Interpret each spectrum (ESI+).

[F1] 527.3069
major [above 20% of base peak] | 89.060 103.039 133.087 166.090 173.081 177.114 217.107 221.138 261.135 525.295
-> Tentative composition C24H47O12+. It comes off at 3.4 min.
Assigned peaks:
  m/z 221.138 C10H21O5+
  m/z 217.107 C10H17O5+
  m/z 173.081 C8H13O4+
  m/z 103.039 C4H7O3+
  m/z 89.060 C4H9O2+

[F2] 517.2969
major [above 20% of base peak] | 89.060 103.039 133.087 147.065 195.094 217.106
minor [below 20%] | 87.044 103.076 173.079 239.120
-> Low-mass fragments fit 103.076 C5H11O2+, 103.039 C4H7O3+, 89.060 C4H9O2+, 87.044 C4H7O2+. Formula: undetermined. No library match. It comes off at 3.4 min.

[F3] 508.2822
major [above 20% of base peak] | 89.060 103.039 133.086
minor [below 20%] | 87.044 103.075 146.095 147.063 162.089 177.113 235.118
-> Low-mass fragments fit 103.039 C4H7O3+, 89.060 C4H9O2+, 87.044 C4H7O2+. Formula: undetermined. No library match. It comes off at 3.4 min.

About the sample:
Organism or sample type: Homo sapiens
MS platform: maXis impact HD
Study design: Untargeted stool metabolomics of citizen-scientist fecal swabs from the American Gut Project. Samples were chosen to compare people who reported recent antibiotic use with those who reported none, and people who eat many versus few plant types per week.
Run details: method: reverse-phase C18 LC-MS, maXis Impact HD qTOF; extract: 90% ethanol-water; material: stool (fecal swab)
Project: American Gut Phase 1 - Metabolomics
